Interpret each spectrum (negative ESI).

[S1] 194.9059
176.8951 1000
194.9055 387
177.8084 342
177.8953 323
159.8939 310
Reads as inorganic or metal-containing ion. This scan alone may not settle the call. Estimated probability 0.78. tR 0.1 min.

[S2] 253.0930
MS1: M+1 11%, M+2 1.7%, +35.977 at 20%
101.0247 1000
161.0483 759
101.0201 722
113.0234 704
Ion C9H17O8-, likely [M-H]- of C9H18O8; structure open. tR 0.4 min.

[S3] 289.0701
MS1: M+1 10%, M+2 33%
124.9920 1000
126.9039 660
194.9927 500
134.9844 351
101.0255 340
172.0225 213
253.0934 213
Ion formula C9H18ClO8-; adduct and structure open. Another ion of the same compound would help confirm this. Some main peaks are unassigned, so the spectrum may be mixed. tR 0.5 min.

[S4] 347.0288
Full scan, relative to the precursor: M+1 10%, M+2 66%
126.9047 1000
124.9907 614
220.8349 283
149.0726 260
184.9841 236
Reads as inorganic or metal-containing ion. Estimated probability 0.80. tR 0.5 min.

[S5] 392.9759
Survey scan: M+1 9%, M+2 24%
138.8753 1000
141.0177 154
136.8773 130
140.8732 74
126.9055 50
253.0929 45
Reads as inorganic or metal-containing ion. Estimated probability 0.80. tR 0.5 min.

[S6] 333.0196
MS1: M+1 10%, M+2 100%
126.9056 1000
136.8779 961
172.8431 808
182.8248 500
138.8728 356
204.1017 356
Reads as inorganic or metal-containing ion. Estimated probability 0.80. tR 0.5 min.

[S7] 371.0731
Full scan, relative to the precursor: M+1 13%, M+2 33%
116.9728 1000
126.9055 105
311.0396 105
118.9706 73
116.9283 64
Reads as inorganic or metal-containing ion. Estimated probability 0.80. tR 0.5 min.

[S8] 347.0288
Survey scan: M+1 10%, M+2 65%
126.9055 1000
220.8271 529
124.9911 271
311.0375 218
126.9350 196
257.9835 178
Reads as inorganic or metal-containing ion. Estimated probability 0.80. tR 0.5 min.

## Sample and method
Organism or sample type: Asparagopsis taxiformis
Mass spectrometer: Bruker timsTOF
Study design: Seasonal survey of the red alga Asparagopsis taxiformis at Mediterranean sites, linking metabolite profiles to season and seawater temperature. Extracts of gametophytes were separated into crude and vacuum liquid chromatography fractions and profiled by LC-MS/MS.
Sampling year: 2022
Time: Winter
Material: gametophyte thalli
This injection: site: Shikmona; sample source: sample
Dataset: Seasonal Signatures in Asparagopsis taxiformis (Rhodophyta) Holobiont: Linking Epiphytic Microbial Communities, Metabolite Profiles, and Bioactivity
